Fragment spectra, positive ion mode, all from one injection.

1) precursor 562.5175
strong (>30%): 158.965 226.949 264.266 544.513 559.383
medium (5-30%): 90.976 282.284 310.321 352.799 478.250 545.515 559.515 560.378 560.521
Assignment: Ion formula probably C36H68NO3+. Some main peaks are unassigned, so the spectrum may be mixed. RT 9.3 min.

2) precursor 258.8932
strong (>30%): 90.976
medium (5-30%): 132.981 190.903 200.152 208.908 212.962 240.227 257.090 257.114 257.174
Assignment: Ion formula probably C4HClKN4OS2+. A better scan would help confirm this. Some main peaks are unassigned, so the spectrum may be mixed. RT 9.3 min.

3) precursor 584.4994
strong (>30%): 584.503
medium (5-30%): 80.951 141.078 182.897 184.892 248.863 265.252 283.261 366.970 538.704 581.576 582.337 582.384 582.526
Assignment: Ion formula probably C36H67NNaO3+. This ion alone may not settle the call. RT 9.3 min.

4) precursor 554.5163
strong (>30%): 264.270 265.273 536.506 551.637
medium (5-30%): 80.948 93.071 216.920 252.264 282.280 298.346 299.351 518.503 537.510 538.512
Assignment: Ion C34H68NO4+, likely [M+H]+ of C34H67NO4; structure open. RT 9.4 min.

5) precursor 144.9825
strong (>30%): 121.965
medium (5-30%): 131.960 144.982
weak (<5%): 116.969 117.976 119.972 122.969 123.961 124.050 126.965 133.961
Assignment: Reads as inorganic or metal-containing ion. Estimated probability 0.80. RT 9.5 min.

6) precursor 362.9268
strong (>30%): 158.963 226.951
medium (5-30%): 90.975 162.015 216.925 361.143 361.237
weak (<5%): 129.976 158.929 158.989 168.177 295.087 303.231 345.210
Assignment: Reads as inorganic or metal-containing ion. Estimated probability 0.80. RT 9.5 min.

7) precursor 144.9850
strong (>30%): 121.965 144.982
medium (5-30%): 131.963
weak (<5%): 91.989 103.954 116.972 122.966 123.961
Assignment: Ion formula probably C5H2N2NaS+. Some main peaks are unassigned, so the spectrum may be mixed. RT 9.6 min.

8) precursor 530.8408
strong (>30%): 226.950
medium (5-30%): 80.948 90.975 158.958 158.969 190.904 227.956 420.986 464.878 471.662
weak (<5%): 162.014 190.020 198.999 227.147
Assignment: Reads as inorganic or metal-containing ion. A better scan would help confirm this. Estimated probability 0.76. RT 9.6 min.

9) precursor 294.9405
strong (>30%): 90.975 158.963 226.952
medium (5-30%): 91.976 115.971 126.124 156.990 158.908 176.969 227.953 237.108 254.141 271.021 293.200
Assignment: Likely salt cluster ion: C4O4F6Na3+. Estimated probability 0.97. RT 9.6 min.

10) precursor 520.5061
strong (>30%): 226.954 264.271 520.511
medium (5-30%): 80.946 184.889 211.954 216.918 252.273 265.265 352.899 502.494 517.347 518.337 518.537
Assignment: Ion formula probably C34H66NO2+. Some main peaks are unassigned, so the spectrum may be mixed. RT 9.8 min.

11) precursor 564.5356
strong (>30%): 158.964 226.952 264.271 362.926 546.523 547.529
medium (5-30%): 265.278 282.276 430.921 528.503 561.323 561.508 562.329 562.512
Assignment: Composition C36H70NO3+; not identified further. Some main peaks are unassigned, so the spectrum may be mixed. RT 9.8 min.

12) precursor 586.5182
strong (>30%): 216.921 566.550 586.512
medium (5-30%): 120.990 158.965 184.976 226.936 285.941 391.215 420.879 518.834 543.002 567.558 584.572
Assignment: Composition C36H69NNaO3+; not identified further. This ion alone may not settle the call. Some main peaks are unassigned, so the spectrum may be mixed. RT 9.8 min.

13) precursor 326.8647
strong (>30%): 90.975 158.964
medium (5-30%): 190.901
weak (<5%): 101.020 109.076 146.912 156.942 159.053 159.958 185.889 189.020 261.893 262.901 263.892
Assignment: Reads as inorganic or metal-containing ion. Estimated probability 0.80. RT 9.8 min.

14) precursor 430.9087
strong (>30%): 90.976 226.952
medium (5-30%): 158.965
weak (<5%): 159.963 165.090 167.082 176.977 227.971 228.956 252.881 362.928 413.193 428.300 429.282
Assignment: Reads as inorganic or metal-containing ion. Estimated probability 0.80. RT 9.9 min.

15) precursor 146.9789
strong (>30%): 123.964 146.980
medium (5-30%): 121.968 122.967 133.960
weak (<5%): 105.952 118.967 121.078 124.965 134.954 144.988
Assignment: Reads as inorganic or metal-containing ion. Estimated probability 0.80. RT 9.9 min.

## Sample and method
Organism: Homo sapiens
Mass spectrometer: impact
Sample metadata: extract: ethanol-water (9:1); clinical group: healthy; method: C18 reverse phase, ESI positive, Maxis Impact HD; material: feces; time: day 24
Project: Malawi Legume Study
